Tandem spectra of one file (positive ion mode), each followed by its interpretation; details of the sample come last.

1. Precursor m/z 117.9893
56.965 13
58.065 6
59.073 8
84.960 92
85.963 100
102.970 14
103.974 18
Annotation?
Reads as inorganic or metal-containing ion. Estimated probability 0.80. tR 99 s.

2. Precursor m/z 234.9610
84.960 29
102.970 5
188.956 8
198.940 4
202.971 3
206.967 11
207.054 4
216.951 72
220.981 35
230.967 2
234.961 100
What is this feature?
Reads as inorganic or metal-containing ion. Estimated probability 0.80. tR 100 s.

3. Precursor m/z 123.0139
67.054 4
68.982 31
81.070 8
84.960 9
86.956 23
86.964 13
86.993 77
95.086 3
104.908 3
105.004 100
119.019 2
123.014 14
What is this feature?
Probably not a sample metabolite as such: magnesium adduct ion, MgCH7O5+. Estimated probability 0.62. tR 100 s.

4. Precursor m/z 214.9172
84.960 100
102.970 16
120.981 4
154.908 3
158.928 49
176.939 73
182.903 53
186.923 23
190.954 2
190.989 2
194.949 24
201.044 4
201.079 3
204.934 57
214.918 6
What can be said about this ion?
Reads as inorganic or metal-containing ion. Estimated probability 0.80. tR 100 s.

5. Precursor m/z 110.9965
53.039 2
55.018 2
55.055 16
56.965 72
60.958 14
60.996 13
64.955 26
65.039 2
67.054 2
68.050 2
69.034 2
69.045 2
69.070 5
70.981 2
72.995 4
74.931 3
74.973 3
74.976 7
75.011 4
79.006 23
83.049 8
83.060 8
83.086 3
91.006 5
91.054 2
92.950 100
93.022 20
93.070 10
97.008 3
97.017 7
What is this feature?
Probably not a sample metabolite as such: calcium adduct ion, CaCH6NONa+. Estimated probability 0.78. tR 100 s.

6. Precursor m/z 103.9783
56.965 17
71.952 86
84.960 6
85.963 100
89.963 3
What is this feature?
Reads as inorganic or metal-containing ion. Estimated probability 0.80. tR 100 s.

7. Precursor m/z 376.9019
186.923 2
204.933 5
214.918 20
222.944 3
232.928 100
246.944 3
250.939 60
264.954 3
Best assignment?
Reads as inorganic or metal-containing ion. Estimated probability 0.80. tR 101 s.

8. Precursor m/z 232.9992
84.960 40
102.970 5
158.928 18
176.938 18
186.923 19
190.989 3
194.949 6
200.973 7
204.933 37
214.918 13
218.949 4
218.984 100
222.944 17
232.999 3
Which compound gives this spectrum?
Reads as inorganic or metal-containing ion. Estimated probability 0.80. tR 101 s.

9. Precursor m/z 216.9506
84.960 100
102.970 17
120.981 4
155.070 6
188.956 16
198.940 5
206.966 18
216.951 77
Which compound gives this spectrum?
Reads as inorganic or metal-containing ion. Estimated probability 0.80. tR 101 s.

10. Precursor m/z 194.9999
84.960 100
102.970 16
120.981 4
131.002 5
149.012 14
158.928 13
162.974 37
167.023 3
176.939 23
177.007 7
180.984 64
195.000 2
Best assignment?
Reads as inorganic or metal-containing ion. Estimated probability 0.80. tR 101 s.

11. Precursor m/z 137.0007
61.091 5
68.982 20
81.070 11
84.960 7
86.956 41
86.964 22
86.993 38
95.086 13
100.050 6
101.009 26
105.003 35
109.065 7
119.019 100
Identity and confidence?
Formula: undetermined. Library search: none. tR 101 s.

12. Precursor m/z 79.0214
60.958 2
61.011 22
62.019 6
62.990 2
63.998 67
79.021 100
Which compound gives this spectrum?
Dimethyl sulfoxide, C[S+](C)[O-]; C2H6OS, [M+H]+. No standard was run. Estimated probability 0.90. tR 101 s.
Structure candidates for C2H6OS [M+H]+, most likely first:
- Dimethyl sulfoxide, C[S+](C)[O-] (90%)
- other (10%)
Fragment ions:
- m/z 79.021 C2H7OS+ (precursor)
- m/z 61.011 C2H5S+

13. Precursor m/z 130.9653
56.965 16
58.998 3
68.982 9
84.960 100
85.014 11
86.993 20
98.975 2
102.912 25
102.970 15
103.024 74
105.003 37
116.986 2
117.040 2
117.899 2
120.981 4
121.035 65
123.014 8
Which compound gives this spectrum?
Probably not a sample metabolite as such: magnesium adduct ion, MgC2H3O3S+. Estimated probability 0.81. tR 102 s.

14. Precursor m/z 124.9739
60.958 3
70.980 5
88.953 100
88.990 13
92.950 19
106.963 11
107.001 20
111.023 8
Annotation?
Reads as inorganic or metal-containing ion. Estimated probability 0.80. tR 102 s.

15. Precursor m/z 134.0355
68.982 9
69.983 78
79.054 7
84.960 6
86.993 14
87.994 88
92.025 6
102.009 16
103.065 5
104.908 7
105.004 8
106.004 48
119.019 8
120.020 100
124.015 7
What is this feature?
Tentative composition C6H4N3O+. May be an in-source fragment. tR 103 s.

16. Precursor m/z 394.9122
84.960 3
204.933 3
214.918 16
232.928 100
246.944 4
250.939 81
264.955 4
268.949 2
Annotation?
Reads as inorganic or metal-containing ion. Estimated probability 0.80. tR 107 s.

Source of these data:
MS platform: Q Exactive HF
Study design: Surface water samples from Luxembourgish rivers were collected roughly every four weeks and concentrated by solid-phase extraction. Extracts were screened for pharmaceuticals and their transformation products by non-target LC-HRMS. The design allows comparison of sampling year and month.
Setting: river, Luxembourg monitoring
Material: river surface water
Extract: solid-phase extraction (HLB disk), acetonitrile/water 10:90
Method: LC-HRMS Q Exactive HF, positive mode
Project: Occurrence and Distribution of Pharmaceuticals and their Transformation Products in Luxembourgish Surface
